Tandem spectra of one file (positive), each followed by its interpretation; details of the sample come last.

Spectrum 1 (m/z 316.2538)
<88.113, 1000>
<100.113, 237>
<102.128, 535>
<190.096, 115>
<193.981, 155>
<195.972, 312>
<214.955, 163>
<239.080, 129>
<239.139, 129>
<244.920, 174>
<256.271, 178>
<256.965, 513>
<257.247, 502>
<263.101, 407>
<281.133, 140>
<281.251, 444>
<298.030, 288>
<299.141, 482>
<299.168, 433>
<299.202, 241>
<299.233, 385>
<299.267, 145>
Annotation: By mass alone: 102.128 C6H16N+, 100.113 C6H14N+. Elutes at 17.9 min.

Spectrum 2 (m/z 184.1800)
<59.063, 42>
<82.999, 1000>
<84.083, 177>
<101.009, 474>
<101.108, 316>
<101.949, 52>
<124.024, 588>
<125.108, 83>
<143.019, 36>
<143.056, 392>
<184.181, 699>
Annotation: Tentative composition C10H22N3+. This ion alone may not settle the call. Some main peaks are unassigned, so the spectrum may be mixed. Elutes at 18.0 min.

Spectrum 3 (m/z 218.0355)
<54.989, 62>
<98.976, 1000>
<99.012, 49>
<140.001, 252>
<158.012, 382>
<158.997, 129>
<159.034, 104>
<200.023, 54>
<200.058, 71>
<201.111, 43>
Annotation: Reads as calcium adduct ion (CaC6H12NO5+). Elutes at 18.7 min.

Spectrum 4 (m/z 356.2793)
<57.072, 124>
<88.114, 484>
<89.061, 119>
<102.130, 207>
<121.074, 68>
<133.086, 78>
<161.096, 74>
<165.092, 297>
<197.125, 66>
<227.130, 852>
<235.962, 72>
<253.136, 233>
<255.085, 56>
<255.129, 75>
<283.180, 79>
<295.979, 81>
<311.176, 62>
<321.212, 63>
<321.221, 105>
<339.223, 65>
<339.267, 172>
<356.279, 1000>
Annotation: Fragment formulas: 165.092 C10H13O2+, 161.096 C11H13O+. Ion formula C20H38NO4+; adduct and structure open. Elutes at 17.9 min.

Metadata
Source: Mus musculus
Sample metadata: enos background: +/+; material: kidney; genotype: db/m; health: control
Title: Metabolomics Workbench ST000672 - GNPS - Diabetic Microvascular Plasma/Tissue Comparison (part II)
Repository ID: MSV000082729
